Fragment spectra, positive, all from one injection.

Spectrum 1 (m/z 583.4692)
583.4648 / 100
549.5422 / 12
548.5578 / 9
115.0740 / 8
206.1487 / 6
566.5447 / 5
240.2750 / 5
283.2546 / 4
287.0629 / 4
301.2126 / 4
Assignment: Ion formula probably C36H64NaO4+. Another ion of the same compound would help confirm this. It comes off at 9.9 min.

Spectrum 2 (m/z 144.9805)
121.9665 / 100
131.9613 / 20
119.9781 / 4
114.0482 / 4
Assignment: Likely inorganic or metal-containing ion. It comes off at 9.9 min.

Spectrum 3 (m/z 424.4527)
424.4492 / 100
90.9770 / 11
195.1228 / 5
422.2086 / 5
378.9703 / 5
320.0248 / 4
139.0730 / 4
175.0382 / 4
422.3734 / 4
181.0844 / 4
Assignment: Ion formula probably C28H58NO+. A better scan would help confirm this. It comes off at 10.0 min.

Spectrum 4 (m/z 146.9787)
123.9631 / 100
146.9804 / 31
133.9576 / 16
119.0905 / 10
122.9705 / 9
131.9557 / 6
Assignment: Likely inorganic or metal-containing ion. It comes off at 10.0 min.

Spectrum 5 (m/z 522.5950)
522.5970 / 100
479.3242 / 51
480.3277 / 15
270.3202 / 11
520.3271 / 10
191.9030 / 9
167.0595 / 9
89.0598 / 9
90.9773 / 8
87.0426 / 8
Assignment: Ion formula probably C36H76N+. A better scan would help confirm this. It comes off at 10.0 min.

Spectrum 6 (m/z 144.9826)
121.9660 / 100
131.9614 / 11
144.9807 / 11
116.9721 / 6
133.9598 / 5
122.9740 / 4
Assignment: Likely inorganic or metal-containing ion. It comes off at 10.1 min.

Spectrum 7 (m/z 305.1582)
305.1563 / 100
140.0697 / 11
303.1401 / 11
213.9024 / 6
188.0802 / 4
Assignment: Ion formula probably C13H22N4NaO3+. It comes off at 10.2 min.

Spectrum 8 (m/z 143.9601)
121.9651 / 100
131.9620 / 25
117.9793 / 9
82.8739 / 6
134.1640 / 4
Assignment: Likely inorganic or metal-containing ion. A better scan would help confirm this. It comes off at 10.2 min.

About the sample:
Organism: Homo sapiens
MS platform: maXis
Study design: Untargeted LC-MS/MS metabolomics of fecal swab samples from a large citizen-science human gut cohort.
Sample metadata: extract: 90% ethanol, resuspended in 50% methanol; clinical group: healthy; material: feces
Project: AmericanGut3K dataset
MassIVE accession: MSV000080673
